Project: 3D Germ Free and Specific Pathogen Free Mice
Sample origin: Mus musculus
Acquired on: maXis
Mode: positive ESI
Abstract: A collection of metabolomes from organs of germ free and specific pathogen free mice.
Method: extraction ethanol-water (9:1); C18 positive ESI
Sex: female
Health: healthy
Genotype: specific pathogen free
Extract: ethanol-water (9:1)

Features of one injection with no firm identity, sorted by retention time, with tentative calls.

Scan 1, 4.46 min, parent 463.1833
strong (>30%): 463.1825 [C24H28N2NaO6+ precursor]
medium (5-30%): 96.0908 107.0853 [C8H11+] 110.0743 112.8642 131.0863 [C10H11+] 145.0998 178.0619 [C11H9NNa+] 287.1400 424.3454
Call: [M+Na]+ of C24H28N2O6; a weak lead is Diferuloyl putrescine, COc1cc(C=CC(=O)NCCCCNC(=O)C=Cc2ccc(O)c(OC)c2)ccc1O or something close to it. Another ion of the same compound would help confirm this. Confidence 0.67.

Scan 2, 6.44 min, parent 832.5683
strong (>30%): 299.2592 [C18H35O3+] 422.2660 [C20H41NO6P+] 437.1899 438.1977 440.2748 [C20H43NO7P+]
medium (5-30%): 300.2565 379.2229 [C18H36O6P+] 422.3517 441.2812 [C31H37O2+] 442.2936
Call: Ion formula probably C44H83NO11P+. Confidence 0.54.

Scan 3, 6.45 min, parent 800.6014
strong (>30%): 408.3125 [C24H42NO4+] 413.2670 [C26H37O4+]
medium (5-30%): 355.2623 [C24H35O2+] 373.2744 [C24H37O3+] 374.2765 409.3147 414.2701
weak (<5%): 356.2666 410.3242 [C24H44NO4+] 413.3279
Call: Ion formula probably C48H82NO8+. Confidence 0.62.
